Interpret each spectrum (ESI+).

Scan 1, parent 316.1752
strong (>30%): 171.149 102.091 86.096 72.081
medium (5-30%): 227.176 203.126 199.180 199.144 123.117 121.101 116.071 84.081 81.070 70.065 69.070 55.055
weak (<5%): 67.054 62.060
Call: Best ion formula, uncertain: C15H26NO6+. This scan alone may not settle the call. Elutes at 3.6 min.
Annotated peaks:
- 123.117 C9H15+
- 121.101 C9H13+
- 116.071 C5H10NO2+
- 102.091 C5H12NO+
- 86.096 C5H12N+
- 84.081 C5H10N+
- 81.070 C6H9+
- 72.081 C4H10N+
- 70.065 C4H8N+
- 69.070 C5H9+
- 67.054 C5H7+
- 62.060 C2H8NO+
- 55.055 C4H7+

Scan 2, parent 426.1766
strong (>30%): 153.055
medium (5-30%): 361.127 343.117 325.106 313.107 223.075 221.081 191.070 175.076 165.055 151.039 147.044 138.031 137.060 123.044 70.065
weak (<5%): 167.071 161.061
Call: Best ion formula, uncertain: C20H28NO9+. Elutes at 3.6 min.
Annotated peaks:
- 361.127 C19H21O7+
- 343.117 C19H19O6+
- 325.106 C19H17O5+
- 313.107 C18H17O5+
- 223.075 C15H11O2+
- 221.081 C12H13O4+
- 191.070 C11H11O3+
- 175.076 C11H11O2+
- 167.071 C9H11O3+
- 165.055 C9H9O3+
- 153.055 C8H9O3+
- 151.039 C8H7O3+
- 147.044 C9H7O2+
- 137.060 C8H9O2+
- 123.044 C7H7O2+
- 70.065 C4H8N+

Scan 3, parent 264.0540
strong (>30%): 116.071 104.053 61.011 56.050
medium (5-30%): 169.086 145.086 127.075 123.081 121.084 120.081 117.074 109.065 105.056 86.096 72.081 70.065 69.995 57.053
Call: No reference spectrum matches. Ranked ion formulas (unconfirmed): C9H14NO6S+, score 0.75. Top candidate: [M+H]+ of C9H13NO6S. Assuming C9H14NO6S+: main product ions: 169.086 C9H13O3+, 145.086 C7H13O3+, 127.075 C7H11O2+, 123.081 C8H11O+, 120.081 C8H10N+, 116.071 C5H10NO2+, 109.065 C7H9O+, 104.053 C4H10NS+, 86.096 C5H12N+, 72.081 C4H10N+, 70.065 C4H8N+, 61.011 C2H5S+, 56.050 C3H6N+. Elutes at 3.6 min.

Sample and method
Organism: Mus musculus
MS platform: Q Exactive
Project: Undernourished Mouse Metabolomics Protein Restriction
